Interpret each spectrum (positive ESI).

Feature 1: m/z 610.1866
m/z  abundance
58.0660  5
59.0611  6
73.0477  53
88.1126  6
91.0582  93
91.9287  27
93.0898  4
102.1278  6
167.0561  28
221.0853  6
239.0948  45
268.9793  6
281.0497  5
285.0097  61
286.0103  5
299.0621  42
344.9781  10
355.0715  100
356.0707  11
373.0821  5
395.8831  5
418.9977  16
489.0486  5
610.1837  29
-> Reads as siloxane background ion. Estimated probability 0.95. Retention 17.7 min.

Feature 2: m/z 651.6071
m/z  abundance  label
57.0706  10  C4H9+
59.0612  9
67.0551  33  C5H7+
69.0708  41  C5H9+
71.0863  22  C5H11+
81.0707  81  C6H9+
83.0863  33  C6H11+
88.1128  8
91.9328  30
93.0704  28  C7H9+
95.0863  100  C7H11+
97.1015  24  C7H13+
107.0858  24  C8H11+
109.1020  56  C8H13+
111.1174  21  C8H15+
121.1016  23  C9H13+
123.1172  27  C9H15+
135.1173  35  C10H15+
137.1324  10  C10H17+
147.1172  7  C11H15+
149.1325  33  C11H17+
151.1490  10  C11H19+
161.1334  8  C12H17+
163.1488  20  C12H19+
175.1488  9  C13H19+
179.1795  10  C13H23+
245.2273  8  C18H29+
651.6096  88  C45H79O2+ precursor
-> Best ion formula, uncertain: C45H79O2+. Estimated probability 0.50. Retention 17.2 min.
Chance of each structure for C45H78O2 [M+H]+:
- 10% CCCCCC=CCC=CCCCCCCCC(=O)OCC(C)CCCC(C)C1CCC2C3CCC4CCCCC4(C)C3CCC12C
- 6% CCCCCC=CCC=CCCCCCCCC(=O)OC1CCC2(C)C(CCC3C2CCC2(C)C(C(C)CCCC(C)C)CCC32)C1
- 3% CC(C)CCCC(C)C1CCC2C3CCC4CC(CCCCCC=CCC=CCCCCCCCC(=O)O)CCC4(C)C3CCC12C (in silico)
- 81% not listed

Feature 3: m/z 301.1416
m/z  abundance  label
57.0707  1  C4H9+
69.0706  1  C5H9+
71.0864  1  C5H11+
81.0706  3  C6H9+
83.0859  1  C6H11+
91.9284  1
91.9331  1
93.0704  1  C7H9+
95.0860  4  C7H11+
102.0919  1  C5H12NO+
106.0655  3  C7H8N+
107.0862  1  C8H11+
109.1014  3  C8H13+
121.1011  1  C9H13+
123.1172  1  C9H15+
147.1175  2  C11H15+
149.1327  1  C11H17+
159.0118  1
161.1334  1  C12H17+
175.1480  1
189.1644  1
301.1419  100  C13H21N2O6+ precursor
-> Best ion formula, uncertain: C13H21N2O6+. The call may need more than this one scan. Estimated probability 0.67. Retention 17.4 min.

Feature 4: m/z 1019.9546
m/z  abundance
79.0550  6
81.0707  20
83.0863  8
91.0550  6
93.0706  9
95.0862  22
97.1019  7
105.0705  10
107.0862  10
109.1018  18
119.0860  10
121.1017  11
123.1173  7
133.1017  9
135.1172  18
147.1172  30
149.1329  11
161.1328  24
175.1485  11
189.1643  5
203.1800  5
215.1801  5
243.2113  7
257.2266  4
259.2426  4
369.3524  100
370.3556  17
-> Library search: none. No formula scored well. Fragments with one fitting formula: 161.1328 C12H17+, 149.1329 C11H17+, 147.1172 C11H15+, 135.1172 C10H15+, 133.1017 C10H13+, 123.1173 C9H15+, 121.1017 C9H13+, 119.0860 C9H11+, 109.1018 C8H13+, 107.0862 C8H11+, 105.0705 C8H9+, 97.1019 C7H13+, 95.0862 C7H11+, 93.0706 C7H9+, 91.0550 C7H7+, 83.0863 C6H11+, 81.0707 C6H9+, 79.0550 C6H7+. Retention 17.3 min.

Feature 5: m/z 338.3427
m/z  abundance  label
55.0551  12  C4H7+
57.0708  29  C4H9+
59.0614  59
60.0817  49  C3H10N+
67.0551  13  C5H7+
69.0708  42  C5H9+
71.0863  16  C5H11+
81.0706  21  C6H9+
83.0863  37  C6H11+
85.1018  6  C6H13+
91.9300  14
95.0862  28  C7H11+
97.1017  45  C7H13+
100.0761  7  C5H10NO+
109.1016  21  C8H13+
111.0811  6  C7H11O+
111.1172  15  C8H15+
114.0923  8  C6H12NO+
121.1017  12  C9H13+
123.1175  5  C9H15+
125.0960  7  C8H13O+
125.1330  5  C9H17+
135.1174  15  C10H15+
149.1330  5  C11H17+
291.7531  4
303.3047  15  C22H39+ (H2O + NH3 lost)
321.3148  27  C22H41O+ (NH3 lost)
338.3423  100  C22H44NO+ precursor
-> Ion C22H44NO+, likely [M+H]+ of C22H43NO; structure open. Estimated probability 0.81. Retention 17.7 min.

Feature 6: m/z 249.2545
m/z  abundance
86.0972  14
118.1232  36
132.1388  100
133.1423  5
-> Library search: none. No formula scored well. Fragments with one fitting formula: 132.1388 C7H18NO+, 118.1232 C6H16NO+. Retention 17.8 min.

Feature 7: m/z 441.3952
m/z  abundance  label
57.0709  52  C4H9+
59.0613  100
71.0864  69  C5H11+
83.0500  5  C5H7O+
85.1021  31  C6H13+
87.0447  5  C4H7O2+
88.1128  35
91.9308  25
101.0604  50  C5H9O2+
102.1282  18
111.0447  53  C6H7O2+
129.0550  57  C6H9O3+
147.0658  52  C6H11O4+
241.1802  9  C14H25O3+
259.1915  4  C14H27O4+
311.2578  8  C19H35O3+
-> Ion C27H53O4+, likely [M+H]+ of C27H52O4; structure open. Likely class: Fatty Acyls. Estimated probability 0.90. Retention 17.7 min.
Chance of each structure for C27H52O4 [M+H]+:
- 14% CCCCCCCCCCCCCOC(=O)CCCCC(=O)OCCCCCCCC (in silico)
- 86% not listed

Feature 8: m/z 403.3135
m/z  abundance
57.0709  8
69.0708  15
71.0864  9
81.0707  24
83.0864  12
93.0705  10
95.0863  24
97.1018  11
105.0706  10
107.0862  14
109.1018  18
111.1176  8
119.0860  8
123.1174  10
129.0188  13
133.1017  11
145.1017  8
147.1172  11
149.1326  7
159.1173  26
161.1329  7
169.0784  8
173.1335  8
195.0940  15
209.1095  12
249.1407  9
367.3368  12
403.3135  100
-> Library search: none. No formula scored well. Mass differences fit HCl to 367.3368. Fragments with one fitting formula: 173.1335 C13H17+, 161.1329 C12H17+, 159.1173 C12H15+, 147.1172 C11H15+, 145.1017 C11H13+, 133.1017 C10H13+, 123.1174 C9H15+, 119.0860 C9H11+, 111.1176 C8H15+, 109.1018 C8H13+, 107.0862 C8H11+, 105.0706 C8H9+, 97.1018 C7H13+, 95.0863 C7H11+, 93.0705 C7H9+, 83.0864 C6H11+, 81.0707 C6H9+, 71.0864 C5H11+, 69.0708 C5H9+, 57.0709 C4H9+. Retention 17.3 min.

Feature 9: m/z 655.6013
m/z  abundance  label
67.0550  14  C5H7+
69.0707  15  C5H9+
71.0864  12  C5H11+
73.0291  39  C3H5O2+
81.0706  59  C6H9+
83.0861  16  C6H11+
88.1127  13
91.9301  48
93.0702  13  C7H9+
95.0860  44  C7H11+
97.1020  12  C7H13+
105.0703  37  C8H9+
107.0861  30  C8H11+
109.1019  17  C8H13+
119.0860  18  C9H11+
133.1017  38  C10H13+
135.1168  30  C10H15+
147.1172  49  C11H15+
159.1167  54  C12H15+
161.1329  30  C12H17+
173.1328  26  C13H17+
213.1637  16  C16H21+
255.2079  11
367.3367  100  C27H43+
369.3524  74  C27H45+
370.3543  47
399.3597  31
655.6046  66  C44H79O3+ precursor
-> Best ion formula, uncertain: C44H79O3+. Estimated probability 0.59. Retention 17.2 min.

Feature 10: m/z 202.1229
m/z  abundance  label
174.0917  42  C11H12NO+ (C2H4 lost)
175.0953  4
202.1231  100  C13H16NO+ precursor
-> [M+H]+ of C13H15NO; best candidate, uncertain: 6-ethoxy-2,4-dimethylquinoline, CCOc1ccc2nc(C)cc(C)c2c1. Estimated probability 0.66. Retention 17.5 min.
Chance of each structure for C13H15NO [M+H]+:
- 66% 6-ethoxy-2,4-dimethylquinoline, CCOc1ccc2nc(C)cc(C)c2c1
- 34% not listed

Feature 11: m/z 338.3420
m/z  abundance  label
55.0550  7  C4H7+
57.0707  24  C4H9+
59.0614  48
60.0817  53  C3H10N+
67.0549  7  C5H7+
69.0707  44  C5H9+
71.0862  15  C5H11+
81.0704  23  C6H9+
83.0862  39  C6H11+
91.9295  20
93.0704  8  C7H9+
95.0861  21  C7H11+
97.0653  7  C6H9O+
97.1020  36  C7H13+
100.0763  8  C5H10NO+
103.0758  8
107.0862  7  C8H11+
109.1015  8  C8H13+
111.0811  9  C7H11O+
111.1173  15  C8H15+
114.0911  6  C6H12NO+
121.1017  8  C9H13+
125.0961  8  C8H13O+
135.1172  7  C10H15+
149.1328  8  C11H17+
303.3045  14  C22H39+ (H2O + NH3 lost)
321.3155  24  C22H41O+ (NH3 lost)
338.3423  100  C22H44NO+ precursor
-> Ion C22H44NO+, likely [M+H]+ of C22H43NO; structure open. Estimated probability 0.81. Retention 17.6 min.

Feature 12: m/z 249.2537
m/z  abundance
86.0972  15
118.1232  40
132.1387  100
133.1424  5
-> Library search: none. No formula scored well. Fragments with one fitting formula: 132.1387 C7H18NO+, 118.1232 C6H16NO+. Retention 17.5 min.

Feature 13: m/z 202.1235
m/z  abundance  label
174.0917  42  C11H12NO+ (C2H4 lost)
175.0951  4
202.1231  100  C13H16NO+ precursor
-> [M+H]+ of C13H15NO; best candidate, uncertain: 6-ethoxy-2,4-dimethylquinoline, CCOc1ccc2nc(C)cc(C)c2c1. Estimated probability 0.66. Retention 17.8 min.
Chance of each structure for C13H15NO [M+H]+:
- 66% 6-ethoxy-2,4-dimethylquinoline, CCOc1ccc2nc(C)cc(C)c2c1
- 34% not listed

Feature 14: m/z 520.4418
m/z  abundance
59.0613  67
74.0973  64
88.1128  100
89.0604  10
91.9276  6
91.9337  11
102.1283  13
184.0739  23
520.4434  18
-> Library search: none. No formula scored well. Fragments with one fitting formula: 102.1283 C6H16N+, 89.0604 C4H9O2+, 88.1128 C5H14N+, 74.0973 C4H12N+, 59.0613 C2H7N2+. Retention 17.8 min.

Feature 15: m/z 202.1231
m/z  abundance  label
174.0917  43  C11H12NO+ (C2H4 lost)
175.0952  3
202.1230  100  C13H16NO+ precursor
-> [M+H]+ of C13H15NO; best candidate, uncertain: 6-ethoxy-2,4-dimethylquinoline, CCOc1ccc2nc(C)cc(C)c2c1. Estimated probability 0.66. Retention 17.2 min.
Chance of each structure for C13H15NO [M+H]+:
- 66% 6-ethoxy-2,4-dimethylquinoline, CCOc1ccc2nc(C)cc(C)c2c1
- 34% not listed

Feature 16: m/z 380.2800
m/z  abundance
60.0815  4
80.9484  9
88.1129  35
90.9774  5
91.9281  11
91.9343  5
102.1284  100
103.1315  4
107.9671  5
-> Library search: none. Ranked ion formulas (unconfirmed): C22H38NO4+ (42% of fragment height). Fragments with one fitting formula: 102.1284 C6H16N+, 88.1129 C5H14N+. Retention 17.8 min.

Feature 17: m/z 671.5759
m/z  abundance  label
57.0706  1  C4H9+
60.0454  1
69.0708  1  C5H9+
71.0865  1  C5H11+
73.0292  6  C3H5O2+
81.0705  4  C6H9+
83.0861  1  C6H11+
85.1021  1  C6H13+
87.0449  1  C4H7O2+
89.0603  4
91.9280  3
91.9342  2
95.0861  5  C7H11+
97.1018  1  C7H13+
109.1021  2  C8H13+
119.0857  1  C9H11+
121.1018  1  C9H13+
133.1015  1  C10H13+
135.1171  1  C10H15+
137.1328  1  C10H17+
147.1173  5  C11H15+
149.1334  1  C11H17+
161.1322  3  C12H17+
175.1476  1
303.2303  12  C18H32NaO2+
339.0237  1
399.3632  1
671.5751  100  C45H76NaO2+ precursor
-> A weak lead: CE 18:2, C45H76O2, [M+Na]+. Estimated probability 0.52. Retention 17.2 min.

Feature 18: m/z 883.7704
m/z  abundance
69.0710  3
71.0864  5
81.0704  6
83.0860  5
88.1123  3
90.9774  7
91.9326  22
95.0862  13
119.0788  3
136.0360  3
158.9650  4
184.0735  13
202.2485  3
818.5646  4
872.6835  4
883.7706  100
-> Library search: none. No formula scored well. Fragments with one fitting formula: 95.0862 C7H11+, 88.1123 C5H14N+, 83.0860 C6H11+, 81.0704 C6H9+, 71.0864 C5H11+, 69.0710 C5H9+. Retention 17.2 min.

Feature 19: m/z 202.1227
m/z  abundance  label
174.0917  41  C11H12NO+ (C2H4 lost)
175.0952  3
202.1231  100  C13H16NO+ precursor
-> [M+H]+ of C13H15NO; best candidate, uncertain: 6-ethoxy-2,4-dimethylquinoline, CCOc1ccc2nc(C)cc(C)c2c1. Estimated probability 0.66. Retention 17.6 min.
Chance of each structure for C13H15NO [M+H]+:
- 66% 6-ethoxy-2,4-dimethylquinoline, CCOc1ccc2nc(C)cc(C)c2c1
- 34% not listed

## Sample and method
Organism: Homo sapiens
Acquired on: Q-Exactive
Preparation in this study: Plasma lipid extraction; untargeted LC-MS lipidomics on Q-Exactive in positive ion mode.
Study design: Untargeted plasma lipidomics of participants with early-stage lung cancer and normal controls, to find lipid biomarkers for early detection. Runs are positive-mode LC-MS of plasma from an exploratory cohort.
Clinical group: early-stage lung cancer
Material: plasma
Method: positive mode LC-MS, Q-Exactive
Dataset: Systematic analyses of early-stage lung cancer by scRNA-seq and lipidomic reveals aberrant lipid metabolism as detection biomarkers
